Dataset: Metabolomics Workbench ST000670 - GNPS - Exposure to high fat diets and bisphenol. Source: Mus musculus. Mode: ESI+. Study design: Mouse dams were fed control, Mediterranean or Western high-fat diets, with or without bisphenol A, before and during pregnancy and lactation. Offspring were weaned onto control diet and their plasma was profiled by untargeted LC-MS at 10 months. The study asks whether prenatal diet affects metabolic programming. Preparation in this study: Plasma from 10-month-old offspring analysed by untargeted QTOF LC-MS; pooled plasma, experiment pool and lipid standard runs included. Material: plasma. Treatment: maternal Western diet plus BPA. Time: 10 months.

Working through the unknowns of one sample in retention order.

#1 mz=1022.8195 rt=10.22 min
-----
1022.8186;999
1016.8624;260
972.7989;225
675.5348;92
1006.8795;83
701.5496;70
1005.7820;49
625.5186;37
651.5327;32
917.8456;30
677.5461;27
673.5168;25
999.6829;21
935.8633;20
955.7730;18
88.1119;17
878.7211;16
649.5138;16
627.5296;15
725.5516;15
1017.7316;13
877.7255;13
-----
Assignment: Best ion formula, uncertain: C67H108NO6+. Class: Glycerolipids. (p = 0.76).
Peaks: 625.5186 = C41H69O4+; 651.5327 = C43H71O4+; 673.5168 = C45H69O4+; 675.5348 = C45H71O4+; 701.5496 = C47H73O4+; 725.5516 = C49H73O4+; 878.7211 = C56H96NO6+; 955.7730 = C63H103O6+ (C4H5N lost); 972.7989 = C63H106NO6+ (C4H2 lost); 1022.8186 = C67H108NO6+ precursor

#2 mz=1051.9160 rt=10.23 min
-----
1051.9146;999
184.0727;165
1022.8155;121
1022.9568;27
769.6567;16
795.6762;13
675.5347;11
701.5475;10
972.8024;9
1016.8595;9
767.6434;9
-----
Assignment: Best ion formula, uncertain: C63H124N2O7P+. (p = 0.64).
Peaks: 184.0727 = C5H15NO4P+; 675.5347 = C38H76O7P+; 701.5475 = C40H78O7P+; 767.6434 = C45H88N2O5P+; 769.6567 = C45H90N2O5P+; 795.6762 = C47H92N2O5P+; 1051.9146 = C63H124N2O7P+ precursor

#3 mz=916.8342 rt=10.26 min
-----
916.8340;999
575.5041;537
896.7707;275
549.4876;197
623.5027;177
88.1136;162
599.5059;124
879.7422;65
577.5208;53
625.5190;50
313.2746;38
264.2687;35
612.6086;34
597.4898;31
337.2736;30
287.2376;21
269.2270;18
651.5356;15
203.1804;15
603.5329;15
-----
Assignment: Ion C58H110NO6+, likely [M+NH4]+ of C58H106O6; structure open.

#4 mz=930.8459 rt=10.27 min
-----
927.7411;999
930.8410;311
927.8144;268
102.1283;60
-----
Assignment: Best ion formula, uncertain: C59H112NO6+. This scan alone may not settle the call. Much of the strong signal is not assigned to this ion.

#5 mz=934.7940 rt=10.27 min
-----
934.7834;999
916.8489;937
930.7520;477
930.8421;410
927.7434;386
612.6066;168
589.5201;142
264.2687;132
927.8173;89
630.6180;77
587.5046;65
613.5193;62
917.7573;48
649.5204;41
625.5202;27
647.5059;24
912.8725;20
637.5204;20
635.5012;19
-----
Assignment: Best ion formula, uncertain: C60H104NO6+. This scan alone may not settle the call. Much of the strong signal is not assigned to this ion.

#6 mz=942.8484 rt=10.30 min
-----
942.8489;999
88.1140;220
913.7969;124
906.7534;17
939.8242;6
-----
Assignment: Best ion formula, uncertain: C60H112NO6+. This scan alone may not settle the call.

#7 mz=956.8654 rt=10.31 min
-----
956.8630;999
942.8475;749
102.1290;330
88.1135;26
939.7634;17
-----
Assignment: Best ion formula, uncertain: C61H114NO6+. This scan alone may not settle the call. (p = 0.84).
Peaks: 942.8475 = C60H112NO6+ (CH2 lost); 956.8630 = C61H114NO6+ precursor

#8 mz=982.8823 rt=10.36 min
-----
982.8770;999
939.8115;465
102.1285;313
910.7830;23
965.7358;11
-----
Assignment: Best ion formula, uncertain: C63H116NO6+.

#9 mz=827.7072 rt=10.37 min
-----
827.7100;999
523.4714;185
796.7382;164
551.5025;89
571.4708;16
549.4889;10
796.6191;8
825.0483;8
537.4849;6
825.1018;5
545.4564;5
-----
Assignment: Best ion formula, uncertain: C51H96NaO6+.
Peaks: 571.4708 = C35H64NaO4+; 827.7100 = C51H96NaO6+ precursor

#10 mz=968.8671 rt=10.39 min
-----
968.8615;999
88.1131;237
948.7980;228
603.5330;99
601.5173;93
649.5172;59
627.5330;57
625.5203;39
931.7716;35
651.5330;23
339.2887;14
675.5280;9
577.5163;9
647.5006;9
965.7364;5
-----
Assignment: Best ion formula, uncertain: C62H114NO6+. (p = 0.81).
Peaks: 339.2887 = C21H39O3+; 601.5173 = C39H69O4+; 603.5330 = C39H71O4+; 625.5203 = C41H69O4+; 627.5330 = C41H71O4+; 968.8615 = C62H114NO6+ precursor

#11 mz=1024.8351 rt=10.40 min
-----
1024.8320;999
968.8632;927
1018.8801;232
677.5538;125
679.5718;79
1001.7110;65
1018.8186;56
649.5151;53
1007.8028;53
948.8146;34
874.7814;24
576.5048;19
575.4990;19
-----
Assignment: Best ion formula, uncertain: C67H110NO6+. Much of the strong signal is not assigned to this ion.

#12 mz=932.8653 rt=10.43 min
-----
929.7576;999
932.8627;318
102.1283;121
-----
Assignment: Best ion formula, uncertain: C59H114NO6+. This scan alone may not settle the call. Much of the strong signal is not assigned to this ion.

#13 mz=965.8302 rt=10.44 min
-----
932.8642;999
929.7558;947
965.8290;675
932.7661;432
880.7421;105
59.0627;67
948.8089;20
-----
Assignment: Best ion formula, uncertain: C61H109N2O6+. This ion alone may not settle the call. Much of the strong signal is not assigned to this ion.

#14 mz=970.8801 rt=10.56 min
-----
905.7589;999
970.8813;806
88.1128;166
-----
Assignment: Best ion formula, uncertain: C62H116NO6+. Much of the strong signal is not assigned to this ion.

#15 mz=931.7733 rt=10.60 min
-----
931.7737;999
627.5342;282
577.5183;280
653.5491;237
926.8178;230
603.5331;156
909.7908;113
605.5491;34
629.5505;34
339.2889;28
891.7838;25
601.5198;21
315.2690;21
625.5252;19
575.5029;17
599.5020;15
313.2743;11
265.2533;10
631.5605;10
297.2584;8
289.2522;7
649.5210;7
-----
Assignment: Best ion formula, uncertain: C59H104NaO6+. Class: Glycerolipids. (p = 0.67).
Peaks: 315.2690 = C22H35O+; 931.7737 = C59H104NaO6+ precursor
